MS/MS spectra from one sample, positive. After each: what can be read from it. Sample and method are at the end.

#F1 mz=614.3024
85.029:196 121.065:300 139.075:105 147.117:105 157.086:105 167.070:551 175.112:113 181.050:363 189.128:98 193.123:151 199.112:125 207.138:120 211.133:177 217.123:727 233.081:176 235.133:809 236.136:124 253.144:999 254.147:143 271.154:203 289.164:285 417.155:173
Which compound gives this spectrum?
Assigned ions: 253.144 C14H21O4+, 235.133 C14H19O3+. [M+NH4]+ of C26H44O15; a weak lead is CC(CC=CCC(C)C(CC(=O)O)OC1OC(COC2OC(C)C(O)C(O)C2O)C(O)C(O)C1O)C(O)CC(=O)O or something close to it. It comes off at 123 s.
Chance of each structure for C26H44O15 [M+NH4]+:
  CC(CC=CCC(C)C(CC(=O)O)OC1OC(COC2OC(C)C(O)C(O)C2O)C(O)C(O)C1O)C(O)CC(=O)O (12%)
  other (88%)

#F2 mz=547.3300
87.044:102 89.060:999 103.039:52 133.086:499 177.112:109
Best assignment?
[M+H]+ of C24H50O13, probably dodecaethylene glycol, OCCOCCOCCOCCOCCOCCOCCOCCOCCOCCOCCOCCO. Likely class: Organooxygen compounds. It comes off at 124 s.
Chance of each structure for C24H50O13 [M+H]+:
  dodecaethylene glycol, OCCOCCOCCOCCOCCOCCOCCOCCOCCOCCOCCOCCO (84%)
  other (16%)

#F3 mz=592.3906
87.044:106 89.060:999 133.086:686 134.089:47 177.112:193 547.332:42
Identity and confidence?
Likely formula C26H54O13 ([M+NH4]+, ion C26H58NO13+). It comes off at 124 s.
Chance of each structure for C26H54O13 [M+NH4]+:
  CCOCCOCCOCCOCCOCCOCCOCCOCCOCCOCCOCCOCCO (43%)
  OCCOCCOCCOCCOCCOCCCCOCCOCCOCCOCCOCCOCCO (5%)
  other (52%)

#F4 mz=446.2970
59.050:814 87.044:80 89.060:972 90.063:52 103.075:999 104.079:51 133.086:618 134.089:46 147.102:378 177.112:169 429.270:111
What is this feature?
Losses from the precursor: NH3 to 429.270. [M+NH4]+ of C19H40O10, probably nonaethylene glycol monomethyl ether, COCCOCCOCCOCCOCCOCCOCCOCCOCCO. It comes off at 125 s.
Chance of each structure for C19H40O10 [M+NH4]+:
  nonaethylene glycol monomethyl ether, COCCOCCOCCOCCOCCOCCOCCOCCOCCO (74%)
  other (26%)

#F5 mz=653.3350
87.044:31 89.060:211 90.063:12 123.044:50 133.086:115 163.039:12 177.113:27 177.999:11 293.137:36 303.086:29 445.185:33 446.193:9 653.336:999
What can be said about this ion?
Likely formula C28H54O15 ([M+Na]+, ion C28H54NaO15+). Another ion of the same compound would help confirm this. It comes off at 126 s.

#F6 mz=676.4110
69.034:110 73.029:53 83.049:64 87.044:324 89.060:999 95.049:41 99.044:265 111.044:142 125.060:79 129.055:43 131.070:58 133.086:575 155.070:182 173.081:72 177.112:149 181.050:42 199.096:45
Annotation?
Tentative composition C30H62NO15+. It comes off at 126 s.
Chance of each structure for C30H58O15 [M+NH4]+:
  CCOCCOCCOCCOCCOCCOC1COC2C(OCCOCCOCCOCCOCCOCCO)COC12 (in silico) (12%)
  other (88%)

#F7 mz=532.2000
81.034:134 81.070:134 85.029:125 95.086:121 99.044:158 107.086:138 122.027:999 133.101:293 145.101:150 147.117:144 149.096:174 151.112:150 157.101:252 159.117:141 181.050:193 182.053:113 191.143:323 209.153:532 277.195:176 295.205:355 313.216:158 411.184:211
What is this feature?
Low-mass fragments fit 157.101 C12H13+, 145.101 C11H13+, 133.101 C10H13+. Formula candidates: C27H34NO8S+ (score 0.34, explains 100%). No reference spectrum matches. It comes off at 126 s.

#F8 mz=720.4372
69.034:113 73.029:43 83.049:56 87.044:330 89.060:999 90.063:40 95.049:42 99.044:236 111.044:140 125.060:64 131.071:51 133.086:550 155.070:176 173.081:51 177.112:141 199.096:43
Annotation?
Tentative composition C32H66NO16+. Another ion of the same compound would help confirm this. It comes off at 129 s.

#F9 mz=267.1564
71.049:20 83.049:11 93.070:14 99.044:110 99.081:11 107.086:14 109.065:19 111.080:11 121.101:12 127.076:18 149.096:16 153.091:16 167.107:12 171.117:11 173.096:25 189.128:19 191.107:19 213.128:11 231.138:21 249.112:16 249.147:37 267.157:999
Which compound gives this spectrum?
Losses from the precursor: H2O to 249.147. Tentative composition C13H24NaO4+. This scan alone may not settle the call. It comes off at 129 s.

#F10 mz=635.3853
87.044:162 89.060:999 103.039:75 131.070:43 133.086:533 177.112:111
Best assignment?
Fragment formulas: 177.112 C8H17O4+, 133.086 C6H13O3+, 89.060 C4H9O2+, 87.044 C4H7O2+. [M+H]+ of C28H58O15, probably HO-PEG14-OH, OCCOCCOCCOCCOCCOCCOCCOCCOCCOCCOCCOCCOCCOCCO. It comes off at 130 s.
Chance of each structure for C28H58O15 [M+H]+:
  HO-PEG14-OH, OCCOCCOCCOCCOCCOCCOCCOCCOCCOCCOCCOCCOCCOCCO (83%)
  other (17%)

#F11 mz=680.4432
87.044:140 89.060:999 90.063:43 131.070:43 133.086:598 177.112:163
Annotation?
Likely formula C30H62O15 ([M+NH4]+, ion C30H66NO15+). Likely class: Organooxygen compounds. It comes off at 130 s.
Chance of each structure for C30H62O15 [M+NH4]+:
  CCOCCOCCOCCOCCOCCOCCOCCOCCOCCOCCOCCOCCOCCOCCO (43%)
  OCCOCCOCCOCCOCCOCCOCCCCOCCOCCOCCOCCOCCOCCOCCO (17%)
  other (40%)

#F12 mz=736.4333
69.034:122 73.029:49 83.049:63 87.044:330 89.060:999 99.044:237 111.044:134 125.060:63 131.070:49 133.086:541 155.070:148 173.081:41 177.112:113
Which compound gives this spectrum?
Likely formula C32H62O17 ([M+NH4]+, ion C32H66NO17+). It comes off at 130 s.
Chance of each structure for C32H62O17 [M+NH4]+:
  OCCOCCOCCOCCOCCOCCOCCOC1COC2C(OCCOCCOCCOCCOCCOCCO)COC12 (in silico) (12%)
  other (88%)

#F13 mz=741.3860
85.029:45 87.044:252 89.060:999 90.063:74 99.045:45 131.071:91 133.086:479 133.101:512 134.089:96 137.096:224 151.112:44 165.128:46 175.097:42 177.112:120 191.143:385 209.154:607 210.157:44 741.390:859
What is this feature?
Likely formula C32H62O17 ([M+Na]+, ion C32H62NaO17+). Another ion of the same compound would help confirm this. It comes off at 131 s.

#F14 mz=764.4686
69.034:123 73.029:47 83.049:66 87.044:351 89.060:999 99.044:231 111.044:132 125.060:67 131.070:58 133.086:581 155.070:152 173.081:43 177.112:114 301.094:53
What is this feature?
Low-mass fragments fit 89.060 C4H9O2+, 87.044 C4H7O2+. Commonly read as 89.060 (polyethylene glycol unit), though other structures fit. No formula scored well. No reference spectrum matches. It comes off at 131 s.

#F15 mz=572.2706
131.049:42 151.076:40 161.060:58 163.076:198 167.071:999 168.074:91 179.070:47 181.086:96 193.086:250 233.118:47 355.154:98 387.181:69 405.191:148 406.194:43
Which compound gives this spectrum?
Peaks explained: 193.086 C11H13O3+, 167.071 C9H11O3+, 163.076 C10H11O2+. [M+NH4]+ of C27H38O12; a weak lead is Ssioriside, COc1cc(CC(CO)C(COC2OCC(O)C(O)C2O)Cc2cc(OC)c(O)c(OC)c2)cc(OC)c1O or something close to it. It comes off at 132 s.
Chance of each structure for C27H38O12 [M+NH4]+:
  Ssioriside, COc1cc(CC(CO)C(COC2OCC(O)C(O)C2O)Cc2cc(OC)c(O)c(OC)c2)cc(OC)c1O (69%)
  other (31%)

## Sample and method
Species: Homo sapiens
Instrument: Q Exactive
Study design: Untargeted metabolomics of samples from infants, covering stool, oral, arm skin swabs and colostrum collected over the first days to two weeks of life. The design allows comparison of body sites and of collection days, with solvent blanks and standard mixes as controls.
Material: feces
Extract: ethanol-water (9:1)
Method: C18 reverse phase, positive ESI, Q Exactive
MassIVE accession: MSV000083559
